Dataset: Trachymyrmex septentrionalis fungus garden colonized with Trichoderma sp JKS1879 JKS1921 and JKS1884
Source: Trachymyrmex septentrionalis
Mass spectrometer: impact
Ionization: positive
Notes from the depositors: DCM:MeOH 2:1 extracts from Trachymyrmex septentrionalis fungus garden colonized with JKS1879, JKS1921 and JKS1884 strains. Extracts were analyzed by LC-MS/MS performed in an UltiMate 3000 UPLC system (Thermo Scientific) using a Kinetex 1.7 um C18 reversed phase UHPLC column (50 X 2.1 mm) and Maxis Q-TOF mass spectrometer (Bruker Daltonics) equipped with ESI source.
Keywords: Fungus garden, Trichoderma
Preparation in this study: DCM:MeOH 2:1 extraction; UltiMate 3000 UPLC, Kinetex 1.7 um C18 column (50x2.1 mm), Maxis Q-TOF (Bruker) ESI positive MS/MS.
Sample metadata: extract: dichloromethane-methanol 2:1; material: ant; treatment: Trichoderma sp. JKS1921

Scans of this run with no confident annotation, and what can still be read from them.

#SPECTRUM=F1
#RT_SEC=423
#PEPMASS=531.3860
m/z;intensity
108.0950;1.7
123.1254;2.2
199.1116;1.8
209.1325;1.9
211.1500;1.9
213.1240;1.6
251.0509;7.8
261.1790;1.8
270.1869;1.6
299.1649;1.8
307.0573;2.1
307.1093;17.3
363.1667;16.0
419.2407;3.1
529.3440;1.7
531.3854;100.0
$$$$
Tentative composition C27H56NaO8+. Another ion of the same compound would help confirm this.

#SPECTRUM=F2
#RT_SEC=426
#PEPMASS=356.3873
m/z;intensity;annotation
100.1186;4.4;
282.3145;3.5;
284.3285;3.3;
296.3281;8.8;
338.3782;100.0;C23H48N+ (H2O lost)
339.3809;20.9;
340.3820;4.4;
354.4049;6.7;
356.3866;23.1;C23H50NO+ precursor
$$$$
Likely formula C23H49NO ([M+H]+, ion C23H50NO+). A better scan would help confirm this. Confidence 0.86.

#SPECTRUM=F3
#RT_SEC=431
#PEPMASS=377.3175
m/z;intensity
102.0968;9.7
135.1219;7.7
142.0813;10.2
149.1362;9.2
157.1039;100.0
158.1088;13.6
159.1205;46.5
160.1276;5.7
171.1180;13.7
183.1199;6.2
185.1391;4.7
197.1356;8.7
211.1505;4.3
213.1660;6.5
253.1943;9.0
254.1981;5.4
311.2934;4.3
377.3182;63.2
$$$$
Tentative composition C23H46KO+. Another ion of the same compound would help confirm this. Much of the strong signal is not assigned to this ion.

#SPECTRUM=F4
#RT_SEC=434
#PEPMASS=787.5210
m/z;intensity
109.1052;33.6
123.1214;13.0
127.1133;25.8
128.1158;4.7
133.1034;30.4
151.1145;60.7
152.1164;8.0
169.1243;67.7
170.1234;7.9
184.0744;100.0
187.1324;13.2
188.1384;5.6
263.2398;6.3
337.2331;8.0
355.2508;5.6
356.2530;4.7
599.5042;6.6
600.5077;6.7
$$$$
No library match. No formula scored well. Small ions: 169.1243 C10H17O2+, 127.1133 C8H15O+.

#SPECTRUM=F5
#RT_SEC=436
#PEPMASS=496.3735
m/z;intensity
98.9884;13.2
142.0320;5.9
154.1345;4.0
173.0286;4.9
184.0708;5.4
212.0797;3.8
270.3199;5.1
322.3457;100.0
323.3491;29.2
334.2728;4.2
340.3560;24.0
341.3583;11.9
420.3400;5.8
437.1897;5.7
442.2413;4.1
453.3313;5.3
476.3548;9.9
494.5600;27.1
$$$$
Tentative composition C25H55NO6P+. A better scan would help confirm this.

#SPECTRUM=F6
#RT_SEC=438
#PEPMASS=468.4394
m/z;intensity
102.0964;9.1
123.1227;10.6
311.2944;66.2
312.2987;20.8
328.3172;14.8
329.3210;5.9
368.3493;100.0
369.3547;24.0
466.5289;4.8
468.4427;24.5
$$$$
Ion formula C29H58NO3+; adduct and structure open. A better scan would help confirm this.

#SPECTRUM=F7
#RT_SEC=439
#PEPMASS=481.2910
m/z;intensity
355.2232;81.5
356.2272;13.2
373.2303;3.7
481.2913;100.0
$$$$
Tentative composition C28H42NaO5+. A better scan would help confirm this.

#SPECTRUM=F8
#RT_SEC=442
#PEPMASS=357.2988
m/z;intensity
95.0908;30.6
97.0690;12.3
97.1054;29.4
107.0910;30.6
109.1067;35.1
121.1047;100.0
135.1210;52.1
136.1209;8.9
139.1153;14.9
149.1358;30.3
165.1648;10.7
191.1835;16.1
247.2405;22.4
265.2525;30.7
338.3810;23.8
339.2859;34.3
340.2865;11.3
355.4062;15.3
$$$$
Ion formula C21H41O4+; adduct and structure open. Much of the strong signal is not assigned to this ion.

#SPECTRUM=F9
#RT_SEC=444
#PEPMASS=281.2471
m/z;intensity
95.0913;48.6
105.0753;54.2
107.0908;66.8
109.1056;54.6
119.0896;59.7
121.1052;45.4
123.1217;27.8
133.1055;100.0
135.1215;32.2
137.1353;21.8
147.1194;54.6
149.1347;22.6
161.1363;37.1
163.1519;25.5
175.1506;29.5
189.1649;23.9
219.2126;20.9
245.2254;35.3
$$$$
Ion formula C18H33O2+; adduct and structure open. A better scan would help confirm this. Much of the strong signal is not assigned to this ion.

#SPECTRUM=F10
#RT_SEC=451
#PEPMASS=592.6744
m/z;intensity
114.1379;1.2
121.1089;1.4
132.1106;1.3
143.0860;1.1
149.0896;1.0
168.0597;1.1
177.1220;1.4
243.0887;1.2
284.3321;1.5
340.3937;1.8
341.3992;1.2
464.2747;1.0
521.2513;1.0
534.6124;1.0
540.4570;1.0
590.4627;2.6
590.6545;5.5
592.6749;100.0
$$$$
Tentative composition C41H86N+. A better scan would help confirm this.

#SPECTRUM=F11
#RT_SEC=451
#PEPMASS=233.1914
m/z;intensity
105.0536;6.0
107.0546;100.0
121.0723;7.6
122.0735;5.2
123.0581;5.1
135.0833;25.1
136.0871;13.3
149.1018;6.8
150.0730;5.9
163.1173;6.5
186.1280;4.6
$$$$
Tentative composition C16H25O+. This spectrum alone may not be enough to confirm it. Much of the strong signal is not assigned to this ion.

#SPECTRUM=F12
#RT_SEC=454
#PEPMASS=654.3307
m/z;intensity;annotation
126.0586;4.5;
170.0991;3.8;
198.1886;3.7;
337.0222;27.2;
338.0234;4.1;
351.1615;3.9;
393.0844;27.4;
394.0611;4.3;
394.0949;4.8;
469.1099;9.0;
525.1780;26.0;
526.1869;6.4;
581.2432;100.0;C29H43O8P2+ (C4H11N lost)
582.2447;30.0;
583.2581;9.5;C29H45O8P2+ (C4H9N lost)
637.3066;39.6;C33H51O8P2+ (NH3 lost)
638.3039;17.3;C32H50NO8P2+ (CH4 lost)
639.3122;4.0;
$$$$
Tentative composition C33H54NO8P2+. This spectrum alone may not be enough to confirm it. Confidence 0.64.
Ranked candidates for C33H50O8P2 [M+NH4]+: 0.30 CC(C)(C)c1ccc(OP2(=O)OCC3(CO2)COP(=O)(Oc2ccc(C(C)(C)C)cc2C(C)(C)C)OC3)c(C(C)(C)C)c1 | 0.70 not listed

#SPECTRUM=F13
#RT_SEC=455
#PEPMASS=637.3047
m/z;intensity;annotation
105.0738;3.9;
147.1200;11.3;
239.0423;5.7;
295.1100;5.9;
337.0231;54.7;
338.0239;6.3;
355.0386;5.1;
393.0886;55.0;C15H23O8P2+
394.0919;9.0;
411.0891;3.8;
469.1133;5.0;
525.1801;47.4;C25H35O8P2+
526.1807;20.4;
527.1826;4.1;
581.2420;100.0;C29H43O8P2+ (C4H8 lost)
582.2450;30.7;
583.2501;5.8;
637.3019;16.0;C33H51O8P2+ precursor
$$$$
Tentative composition C33H51O8P2+. Confidence 0.58.

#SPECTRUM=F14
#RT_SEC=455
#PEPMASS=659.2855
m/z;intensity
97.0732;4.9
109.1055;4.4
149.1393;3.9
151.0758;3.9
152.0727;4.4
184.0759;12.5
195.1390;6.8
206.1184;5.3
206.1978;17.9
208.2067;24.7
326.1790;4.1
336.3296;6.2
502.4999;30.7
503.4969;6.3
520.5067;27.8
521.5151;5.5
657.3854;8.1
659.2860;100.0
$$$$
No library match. No formula scored well. Small ions: 152.0727 C8H10NO2+, 149.1393 C5H17N4O+.

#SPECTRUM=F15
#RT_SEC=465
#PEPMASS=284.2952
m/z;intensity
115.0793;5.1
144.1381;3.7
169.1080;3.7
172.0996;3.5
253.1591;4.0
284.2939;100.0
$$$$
Likely formula C18H37NO ([M+H]+, ion C18H38NO+).
